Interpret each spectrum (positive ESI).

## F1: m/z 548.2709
strong (>30%): 548.2759 [C27H44NNaO7P+ (precursor)]
medium (5-30%): 505.2359 [C25H39NaO7P+ loss of C2H5N] 407.2521 385.2766 [C25H37O3+ loss of C2H7NNaO4P]
weak (<5%): 164.0105 363.2879 487.2270 362.2795 120.9697 [C2H2O4P+] 425.2691 184.0705 531.2981 503.3144 195.0346 184.0793 488.1965 442.1909 131.0867 194.9991 185.0784 503.3394 279.1597 413.2961
Result: A weak lead: LPE 22:6, C27H44NO7P, [M+Na]+. Confidence 0.66. Eluted at 1.3 min.

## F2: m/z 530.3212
strong (>30%): 530.3219 [C25H50NNaO7P+ (precursor)] 471.2486 [C22H41NaO7P+ loss of C3H9N]
medium (5-30%): 325.2725 146.9813 [C2H5NaO4P+]
weak (<5%): 389.2769 470.1969 104.1087 86.0989 100.1145 184.0742 347.2631 361.2751 121.1019 81.0683 389.2558 336.2698
Result: A weak lead: LPC 17:1, C25H50NO7P, [M+Na]+. Confidence 0.61. Eluted at 1.4 min.

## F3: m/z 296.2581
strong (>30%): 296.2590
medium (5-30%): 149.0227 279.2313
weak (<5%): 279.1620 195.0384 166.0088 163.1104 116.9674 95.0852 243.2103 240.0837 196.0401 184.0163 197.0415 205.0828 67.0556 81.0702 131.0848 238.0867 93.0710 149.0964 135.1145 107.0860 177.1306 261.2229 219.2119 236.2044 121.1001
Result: Best ion formula, uncertain: C18H34NO2+. Eluted at 1.6 min.

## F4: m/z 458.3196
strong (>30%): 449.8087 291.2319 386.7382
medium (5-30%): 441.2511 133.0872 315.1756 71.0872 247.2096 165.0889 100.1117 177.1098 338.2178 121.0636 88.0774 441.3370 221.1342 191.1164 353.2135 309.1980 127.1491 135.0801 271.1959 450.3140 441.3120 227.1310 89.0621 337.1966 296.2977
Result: By mass alone: 133.0872 C6H13O3+, 127.1491 C9H19+, 100.1117 C6H14N+. No formula scored well. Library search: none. Eluted at 1.2 min.

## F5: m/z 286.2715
strong (>30%): 268.2653 [C17H34NO+ loss of H2O]
medium (5-30%): 286.2750 [C17H36NO2+ (precursor)] 238.2539 [C16H32N+ loss of CH4O2] 250.2551 [C17H32N+ loss of 2 H2O]
weak (<5%): 95.0870 269.2501 56.0517 67.0558 55.0558 251.2408 251.2071 81.0711 82.0682 197.1873 135.1157
Result: Best ion formula, uncertain: C17H36NO2+. Confidence 0.80. Eluted at 1.6 min.

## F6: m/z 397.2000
strong (>30%): 397.2014 [C24H29O5+ (precursor)]
medium (5-30%): 263.1291 [C15H19O4+ loss of C9H10O] 207.1018 [C12H15O3+ loss of C12H14O2] 135.0808 [C9H11O+] 119.0852 [C9H11+] 133.0657 [C9H9O+] 107.0854 [C8H11+] 199.1107
weak (<5%): 157.1007 [C12H13+] 149.0966 [C10H13O+] 101.0231 [C4H5O3+] 171.1155 149.0227 [C8H5O3+] 161.0949 337.2025 150.0278 217.1260 133.1002 175.1078 256.9673 143.0859 [C11H11+] 145.1001 111.0450 [C6H7O2+] 95.0486 [C6H7O+] 173.0927 59.0615 105.0700 [C8H9+] 187.1150
Result: Best ion formula, uncertain: C24H29O5+. Confidence 0.58. Eluted at 1.2 min.
Possible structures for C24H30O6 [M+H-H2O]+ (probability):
  10% Dimethyldibenzylidene sorbitol, Cc1ccc(C2OC3COC(c4ccc(C)c(C)c4)OC3C(C(O)CO)O2)cc1C
  3% Cc1cc(C)cc(C2OC3COC(c4cc(C)cc(C)c4)OC3C(C(O)CO)O2)c1
  87% other

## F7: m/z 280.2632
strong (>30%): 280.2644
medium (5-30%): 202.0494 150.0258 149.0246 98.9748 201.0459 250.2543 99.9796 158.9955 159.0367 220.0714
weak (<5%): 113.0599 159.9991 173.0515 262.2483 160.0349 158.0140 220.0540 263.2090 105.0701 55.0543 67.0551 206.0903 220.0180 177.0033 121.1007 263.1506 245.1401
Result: Losses from the precursor: CH2O to 250.2543. By mass alone: 121.1007 C9H13+, 67.0551 C5H7+, 55.0543 C4H7+. No formula scored well. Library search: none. Eluted at 1.4 min.

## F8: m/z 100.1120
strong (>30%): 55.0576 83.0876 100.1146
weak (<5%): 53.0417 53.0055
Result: Best ion formula, uncertain: C6H14N+. A better scan would help confirm this. Eluted at 1.4 min.

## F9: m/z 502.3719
strong (>30%): 502.3731 [C27H52NO7+ (precursor)] 485.3468 [C27H49O7+ loss of NH3]
medium (5-30%): 361.2730 359.2061 [C18H31O7+ loss of C9H21N] 291.2328 133.0859 247.2054 [C17H27O+] 165.0908 [C10H13O2+]
weak (<5%): 484.2802 121.0648 [C8H9O+] 89.0606 177.1124 209.1170 [C12H17O3+] 335.2587 271.1523 147.0803 315.1798 71.0867 330.2791 119.0854 269.2267 441.3213 500.7655 203.1795 221.1397 85.1019 131.0849 443.2713
Result: Likely formula C27H48O7 ([M+NH4]+, ion C27H52NO7+). Confidence 0.89. Eluted at 1.5 min.
Possible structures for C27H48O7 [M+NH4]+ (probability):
  13% CCCCCCC(C)(C)c1ccc(OCCOCCOCCOCCOCCOCCO)cc1
  12% CCCCCCCCCc1ccc(OCCOCCOCCOCCOCCOCCO)cc1
  75% other

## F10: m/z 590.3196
strong (>30%): 590.3225 [C30H50NNaO7P+ (precursor)] 531.2492 [C27H41NaO7P+ loss of C3H9N]
medium (5-30%): 407.2562 146.9829 [C2H5NaO4P+]
weak (<5%): 385.2768 441.3204 581.8995 291.2298 [C17H32NaO2+] 505.3258 86.0976 184.0735 133.0855 532.3535 427.3000 89.0599 161.1350 313.2700 175.1083 573.3782 447.2720 396.7986 195.0399 573.4136 185.1312
Result: A weak lead: LPC 22:6, C30H50NO7P, [M+Na]+. Confidence 0.63. Eluted at 1.2 min.

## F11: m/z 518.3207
strong (>30%): 518.3211 [C24H50NNaO7P+ (precursor)] 459.2479 [C21H41NaO7P+ loss of C3H9N]
medium (5-30%): 313.2734 [C19H37O3+] 146.9813 [C2H5NaO4P+]
weak (<5%): 104.1071 [C5H14NO+] 86.0972 516.6619 257.2469
Result: A weak lead: LPC 16:0, C24H50NO7P, [M+Na]+. Confidence 0.63. Eluted at 1.6 min.

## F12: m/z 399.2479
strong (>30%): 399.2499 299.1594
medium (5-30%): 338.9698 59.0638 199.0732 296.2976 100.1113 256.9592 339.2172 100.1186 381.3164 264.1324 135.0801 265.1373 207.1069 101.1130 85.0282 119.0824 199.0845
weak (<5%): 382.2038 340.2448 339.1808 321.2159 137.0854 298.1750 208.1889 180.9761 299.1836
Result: The ion is C18H40O7P+. A better scan would help confirm this. Eluted at 1.2 min.

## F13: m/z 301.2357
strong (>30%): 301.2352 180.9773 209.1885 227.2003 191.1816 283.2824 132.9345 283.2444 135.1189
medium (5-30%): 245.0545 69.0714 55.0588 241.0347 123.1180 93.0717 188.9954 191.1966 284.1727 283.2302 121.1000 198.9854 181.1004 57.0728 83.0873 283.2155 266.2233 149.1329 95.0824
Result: No formula scored well. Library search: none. Eluted at 1.4 min.

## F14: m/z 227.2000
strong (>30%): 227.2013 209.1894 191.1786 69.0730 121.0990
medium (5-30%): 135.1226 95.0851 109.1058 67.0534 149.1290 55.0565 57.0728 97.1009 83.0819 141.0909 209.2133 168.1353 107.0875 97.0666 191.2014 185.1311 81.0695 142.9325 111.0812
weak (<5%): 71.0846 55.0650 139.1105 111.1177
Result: Losses from the precursor: H2O to 209.1894, 2 H2O to 191.1786. By mass alone: 111.0812 C7H11O+, 97.1009 C7H13+, 95.0851 C7H11+, 81.0695 C6H9+. No formula scored well. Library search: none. Eluted at 1.4 min.

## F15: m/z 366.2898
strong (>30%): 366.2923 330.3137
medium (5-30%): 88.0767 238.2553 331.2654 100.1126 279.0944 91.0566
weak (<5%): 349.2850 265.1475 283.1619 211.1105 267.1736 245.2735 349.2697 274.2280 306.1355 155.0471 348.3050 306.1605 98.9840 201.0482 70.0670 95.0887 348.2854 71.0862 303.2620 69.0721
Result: Losses from the precursor: HCl to 330.3137. By mass alone: 100.1126 C6H14N+, 88.0767 C4H10NO+. No formula scored well. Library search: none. Eluted at 1.2 min.

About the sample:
Species: Homo sapiens
Sample metadata: material: cultured liver cells; method: positive mode QTOF; strain: Huh-7
Dataset: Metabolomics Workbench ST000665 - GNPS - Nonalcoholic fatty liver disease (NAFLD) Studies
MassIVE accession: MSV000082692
